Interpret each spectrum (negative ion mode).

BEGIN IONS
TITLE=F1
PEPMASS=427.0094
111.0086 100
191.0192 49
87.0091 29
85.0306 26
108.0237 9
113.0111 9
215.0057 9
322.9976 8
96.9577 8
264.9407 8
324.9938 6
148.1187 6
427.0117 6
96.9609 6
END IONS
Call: Low-mass fragments fit 87.0091 C3H3O3-, 85.0306 C4H5O2-. Eluted at 1.1 min. Energy setting: 15.

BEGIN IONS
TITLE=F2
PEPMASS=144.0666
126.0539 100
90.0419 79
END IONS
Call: The ion is C6H10NO3-. A better scan would help confirm this. Eluted at 1.5 min. Energy setting: 15.

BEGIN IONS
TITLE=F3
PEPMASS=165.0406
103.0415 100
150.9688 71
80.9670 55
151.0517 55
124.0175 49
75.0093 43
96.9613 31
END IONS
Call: The ion is C5H9O6-. Some main peaks are unassigned, so the spectrum may be mixed. Eluted at 0.7 min. Energy setting: 15.

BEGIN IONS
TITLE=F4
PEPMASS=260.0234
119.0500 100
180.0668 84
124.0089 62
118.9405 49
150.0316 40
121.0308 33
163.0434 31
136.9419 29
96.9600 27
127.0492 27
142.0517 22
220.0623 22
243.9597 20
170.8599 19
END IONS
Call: Ion formula probably C9H10NO6S-. Estimated probability 0.81. Eluted at 0.9 min. Energy setting: 15.
Peak formulas, by exact mass: m/z 96.9600 HO4S- loss of C9H9NO2 | m/z 119.0500 C8H7O- loss of CH3NO5S | m/z 121.0308 C7H5O2- loss of C2H5NO4S | m/z 142.0517 C6H8NO3- loss of C3H2O3S | m/z 180.0668 C9H10NO3- loss of SO3

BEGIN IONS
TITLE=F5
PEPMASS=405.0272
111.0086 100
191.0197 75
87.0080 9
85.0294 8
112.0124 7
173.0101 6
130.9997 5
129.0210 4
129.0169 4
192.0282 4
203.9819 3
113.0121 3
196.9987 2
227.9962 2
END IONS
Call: Candidate ion formulas, none certain: C12H14N4O8PS- 0.11. Low-mass fragments fit 87.0080 C3H3O3-, 85.0294 C4H5O2-. Eluted at 1.0 min. Energy setting: 15.

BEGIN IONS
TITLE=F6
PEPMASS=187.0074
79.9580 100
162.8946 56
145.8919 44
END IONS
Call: Ion formula probably C7H7O4S-. Estimated probability 0.68. Eluted at 0.4 min. Energy setting: 15.

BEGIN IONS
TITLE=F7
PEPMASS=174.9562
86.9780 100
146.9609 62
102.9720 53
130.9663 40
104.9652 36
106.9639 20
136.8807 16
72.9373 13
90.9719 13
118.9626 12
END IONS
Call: Likely inorganic or metal-containing ion. Estimated probability 0.80. Eluted at 0.6 min. Energy setting: 15.

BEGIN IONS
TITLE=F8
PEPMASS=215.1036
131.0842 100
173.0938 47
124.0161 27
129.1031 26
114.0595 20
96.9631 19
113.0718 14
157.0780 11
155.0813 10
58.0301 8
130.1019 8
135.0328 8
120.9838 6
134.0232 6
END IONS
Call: Ion formula probably C9H15N2O4-. A better scan would help confirm this. Some main peaks are unassigned, so the spectrum may be mixed. Eluted at 1.6 min. Energy setting: 15.

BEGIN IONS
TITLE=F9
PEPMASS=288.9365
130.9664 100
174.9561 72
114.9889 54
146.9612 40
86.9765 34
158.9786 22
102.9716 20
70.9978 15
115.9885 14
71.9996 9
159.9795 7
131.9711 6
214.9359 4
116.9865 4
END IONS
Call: Likely inorganic or metal-containing ion. Estimated probability 0.80. Eluted at 0.6 min. Energy setting: 15.

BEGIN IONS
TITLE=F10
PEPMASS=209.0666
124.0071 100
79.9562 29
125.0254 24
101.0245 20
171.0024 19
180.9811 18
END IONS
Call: Ion formula probably C7H13O7-. Another ion of the same compound would help confirm this. Some main peaks are unassigned, so the spectrum may be mixed. Eluted at 0.8 min. Energy setting: 15.

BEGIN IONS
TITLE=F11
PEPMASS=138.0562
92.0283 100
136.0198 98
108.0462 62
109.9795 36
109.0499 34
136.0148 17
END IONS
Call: Ion formula probably C7H8NO2-. Some main peaks are unassigned, so the spectrum may be mixed. Eluted at 1.5 min. Energy setting: 15.

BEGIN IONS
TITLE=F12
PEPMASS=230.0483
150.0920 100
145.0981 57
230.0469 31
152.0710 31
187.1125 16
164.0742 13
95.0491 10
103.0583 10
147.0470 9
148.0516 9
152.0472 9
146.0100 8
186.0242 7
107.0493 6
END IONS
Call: Ion C9H12NO4S-, likely [M-H]- of C9H13NO4S; structure open. A better scan would help confirm this. Estimated probability 0.82. Eluted at 1.6 min. Energy setting: 15.
Candidates for C9H13NO4S [M-H]-, with the chance of each: CN(C)Cc1cccc(OS(=O)(=O)O)c1 (in silico), p=0.10 | not listed, p=0.90
Peak formulas, by exact mass: m/z 95.0491 C6H7O- loss of C3H5NO3S | m/z 107.0493 C7H7O- loss of C2H5NO3S | m/z 150.0920 C9H12NO- loss of SO3 | m/z 152.0710 C8H10NO2- loss of CH2O2S | m/z 186.0242 C7H8NO3S- loss of C2H4O | m/z 230.0469 C9H12NO4S- precursor

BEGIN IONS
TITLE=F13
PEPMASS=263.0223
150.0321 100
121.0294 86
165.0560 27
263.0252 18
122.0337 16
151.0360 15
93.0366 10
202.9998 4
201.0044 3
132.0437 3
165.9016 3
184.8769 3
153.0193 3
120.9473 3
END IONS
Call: Ion formula probably C9H11O7S-. Estimated probability 0.65. Eluted at 1.3 min. Energy setting: 15.
Candidates for C9H12O7S [M-H]-, with the chance of each: COc1cc(C(O)CO)ccc1OS(=O)(=O)O, p=0.46 | not listed, p=0.54
Peak formulas, by exact mass: m/z 121.0294 C7H5O2- loss of C2H6O5S | m/z 165.0560 C9H9O3- loss of H2O4S | m/z 263.0252 C9H11O7S- precursor

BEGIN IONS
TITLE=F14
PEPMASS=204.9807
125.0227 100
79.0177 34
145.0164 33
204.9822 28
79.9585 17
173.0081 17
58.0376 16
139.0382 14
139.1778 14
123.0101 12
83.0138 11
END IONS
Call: Ion formula probably C6H5O6S-. Some main peaks are unassigned, so the spectrum may be mixed. Eluted at 1.2 min. Energy setting: 15.

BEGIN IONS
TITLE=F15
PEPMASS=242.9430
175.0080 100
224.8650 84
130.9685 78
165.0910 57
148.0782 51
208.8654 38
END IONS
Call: Likely inorganic or metal-containing ion. A better scan would help confirm this. Estimated probability 0.78. Eluted at 0.5 min. Energy setting: 15.

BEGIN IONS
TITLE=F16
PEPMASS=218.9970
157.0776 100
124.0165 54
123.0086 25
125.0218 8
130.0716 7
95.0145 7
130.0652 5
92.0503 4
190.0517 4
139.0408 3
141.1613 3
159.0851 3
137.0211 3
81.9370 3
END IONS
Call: The ion is C7H7O6S-. A better scan would help confirm this. Some main peaks are unassigned, so the spectrum may be mixed. Eluted at 1.6 min. Energy setting: 15.

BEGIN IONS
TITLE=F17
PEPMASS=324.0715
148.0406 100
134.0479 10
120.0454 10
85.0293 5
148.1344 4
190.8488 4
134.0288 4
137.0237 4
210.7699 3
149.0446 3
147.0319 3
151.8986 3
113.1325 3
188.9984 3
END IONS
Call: Ion formula probably C14H14NO8-. Estimated probability 0.74. Eluted at 1.4 min. Energy setting: 15.
Peak formulas, by exact mass: m/z 85.0293 C4H5O2- | m/z 120.0454 C7H6NO- | m/z 148.0406 C8H6NO2- loss of C6H8O6

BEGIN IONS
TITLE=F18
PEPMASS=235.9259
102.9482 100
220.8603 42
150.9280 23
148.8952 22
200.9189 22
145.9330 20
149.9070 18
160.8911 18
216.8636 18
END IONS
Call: Likely inorganic or metal-containing ion. A better scan would help confirm this. Estimated probability 0.78. Eluted at 0.6 min. Energy setting: 15.

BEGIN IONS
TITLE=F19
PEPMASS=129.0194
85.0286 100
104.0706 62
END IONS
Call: The ion is C5H5O4-. A better scan would help confirm this. Estimated probability 0.93. Eluted at 1.1 min. Energy setting: 15.
Peak formulas, by exact mass: m/z 85.0286 C4H5O2- loss of CO2

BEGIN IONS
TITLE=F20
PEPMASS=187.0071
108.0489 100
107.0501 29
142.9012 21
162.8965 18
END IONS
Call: The ion is C7H7O4S-. A better scan would help confirm this. Some main peaks are unassigned, so the spectrum may be mixed. Eluted at 0.3 min. Energy setting: 15.

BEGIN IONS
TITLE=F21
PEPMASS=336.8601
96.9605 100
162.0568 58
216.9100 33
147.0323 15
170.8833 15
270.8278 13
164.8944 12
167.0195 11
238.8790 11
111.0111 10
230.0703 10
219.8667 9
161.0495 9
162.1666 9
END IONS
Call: Likely inorganic or metal-containing ion. A better scan would help confirm this. Estimated probability 0.78. Eluted at 0.9 min. Energy setting: 15.

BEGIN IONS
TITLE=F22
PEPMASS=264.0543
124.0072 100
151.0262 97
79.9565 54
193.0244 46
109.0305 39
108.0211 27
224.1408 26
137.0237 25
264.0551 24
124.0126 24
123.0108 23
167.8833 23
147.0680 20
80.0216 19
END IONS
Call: Ion formula probably C9H14NO6S-. The call may need more than this one scan. Estimated probability 0.77. Eluted at 1.8 min. Energy setting: 15.
Peak formulas, by exact mass: m/z 109.0305 C6H5O2- loss of C3H9NO4S | m/z 123.0108 C3H7O3S- loss of C6H7NO3 | m/z 124.0072 C2H6NO3S- loss of C7H8O3 | m/z 137.0237 C7H5O3- loss of C2H9NO3S | m/z 151.0262 C4H7O6- loss of C5H7NS | m/z 264.0551 C9H14NO6S- precursor

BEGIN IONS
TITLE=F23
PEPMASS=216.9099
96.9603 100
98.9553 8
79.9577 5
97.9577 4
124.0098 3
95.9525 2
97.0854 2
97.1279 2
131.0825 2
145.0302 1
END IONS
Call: Likely inorganic or metal-containing ion. A better scan would help confirm this. Estimated probability 0.78. Eluted at 0.8 min. Energy setting: 15.

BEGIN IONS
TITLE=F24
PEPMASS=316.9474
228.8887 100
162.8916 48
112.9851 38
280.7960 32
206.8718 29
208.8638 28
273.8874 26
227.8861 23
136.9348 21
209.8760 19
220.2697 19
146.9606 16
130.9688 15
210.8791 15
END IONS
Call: Likely inorganic or metal-containing ion. A better scan would help confirm this. Estimated probability 0.78. Eluted at 0.5 min. Energy setting: 15.

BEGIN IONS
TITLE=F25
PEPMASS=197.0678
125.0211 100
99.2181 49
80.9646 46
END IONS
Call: Ion formula probably C7H9N4O3-. A better scan would help confirm this. Some main peaks are unassigned, so the spectrum may be mixed. Eluted at 1.4 min. Energy setting: 15.

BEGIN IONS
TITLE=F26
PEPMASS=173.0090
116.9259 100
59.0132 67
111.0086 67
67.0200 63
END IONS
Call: Ion C6H5O6-, likely [M-H]- of C6H6O6; structure open. Estimated probability 0.88. Eluted at 0.9 min. Energy setting: 15.
Candidates for C6H6O6 [M-H]-, with the chance of each: 2-hydroxy-2-(2-hydroxyethynyl)butanedioic acid, O=C(O)CC(O)(C#CO)C(=O)O, p=0.18 | 3,4-dihydroxy-2-(2-hydroxyacetyl)-2H-furan-5-one, O=C1OC(C(=O)CO)C(O)=C1O (in silico), p=0.03 | O=C1C=C(O)OC(C(=O)O)C1O (in silico), p=0.03 | not listed, p=0.76
Peak formulas, by exact mass: m/z 59.0132 C2H3O2- loss of C4H2O4 | m/z 67.0200 C4H3O- loss of C2H2O5 | m/z 111.0086 C5H3O3- loss of CH2O3

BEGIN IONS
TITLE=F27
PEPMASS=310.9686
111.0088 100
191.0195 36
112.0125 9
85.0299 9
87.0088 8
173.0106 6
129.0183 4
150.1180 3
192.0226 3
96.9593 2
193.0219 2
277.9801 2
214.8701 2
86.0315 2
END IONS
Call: Candidate ion formulas, none certain: C8H7O11S- 0.15. Low-mass fragments fit 87.0088 C3H3O3-, 85.0299 C4H5O2-. Eluted at 1.0 min. Energy setting: 15.

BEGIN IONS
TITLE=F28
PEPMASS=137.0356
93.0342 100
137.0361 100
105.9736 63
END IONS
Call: Ion formula probably C6H5N2O2-. A better scan would help confirm this. Eluted at 1.7 min. Energy setting: 15.

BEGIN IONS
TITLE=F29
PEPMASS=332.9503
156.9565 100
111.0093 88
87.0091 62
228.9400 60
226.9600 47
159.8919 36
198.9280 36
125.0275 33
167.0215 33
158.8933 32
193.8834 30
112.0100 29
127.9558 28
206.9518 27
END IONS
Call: Low-mass fragments fit 111.0093 C5H3O3-, 87.0091 C3H3O3-. Eluted at 1.1 min. Energy setting: 15.

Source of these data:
MS platform: Waters SYNAPT G2-S
